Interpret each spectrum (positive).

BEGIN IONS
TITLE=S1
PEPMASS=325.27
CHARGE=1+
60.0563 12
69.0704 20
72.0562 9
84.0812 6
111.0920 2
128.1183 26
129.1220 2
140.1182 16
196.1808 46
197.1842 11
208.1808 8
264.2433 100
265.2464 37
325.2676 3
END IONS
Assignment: By mass alone: 140.1182 C7H14N3+, 128.1183 C6H14N3+, 84.0812 C5H10N+, 69.0704 C5H9+. No formula scored well. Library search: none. RT 3.9 min.

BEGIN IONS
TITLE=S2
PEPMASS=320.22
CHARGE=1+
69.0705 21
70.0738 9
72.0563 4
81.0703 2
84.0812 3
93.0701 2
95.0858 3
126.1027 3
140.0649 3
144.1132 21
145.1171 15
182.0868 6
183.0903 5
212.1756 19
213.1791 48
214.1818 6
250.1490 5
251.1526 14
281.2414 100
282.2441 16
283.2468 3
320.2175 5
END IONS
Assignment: By mass alone: 144.1132 C6H14N3O+, 69.0705 C5H9+. No formula scored well. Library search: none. RT 3.9 min.

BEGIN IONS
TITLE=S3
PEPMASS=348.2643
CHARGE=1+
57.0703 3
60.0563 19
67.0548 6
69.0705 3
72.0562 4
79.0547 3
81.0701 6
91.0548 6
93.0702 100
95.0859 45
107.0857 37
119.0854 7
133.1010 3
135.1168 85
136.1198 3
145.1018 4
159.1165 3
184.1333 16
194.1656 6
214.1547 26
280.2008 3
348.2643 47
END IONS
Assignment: By mass alone: 135.1168 C10H15+, 119.0854 C9H11+, 107.0857 C8H11+, 95.0859 C7H11+, 93.0702 C7H9+, 91.0548 C7H7+, 81.0701 C6H9+, 67.0548 C5H7+. No formula scored well. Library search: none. RT 3.9 min.

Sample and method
Organism or sample type: Euphorbiaceae
MS platform: Q-Exactive Plus
Preparation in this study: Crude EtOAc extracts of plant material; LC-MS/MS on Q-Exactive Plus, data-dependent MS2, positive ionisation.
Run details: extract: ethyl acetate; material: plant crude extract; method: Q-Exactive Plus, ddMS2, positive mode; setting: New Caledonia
Dataset: New Caledonian Euphorbiaceae part2
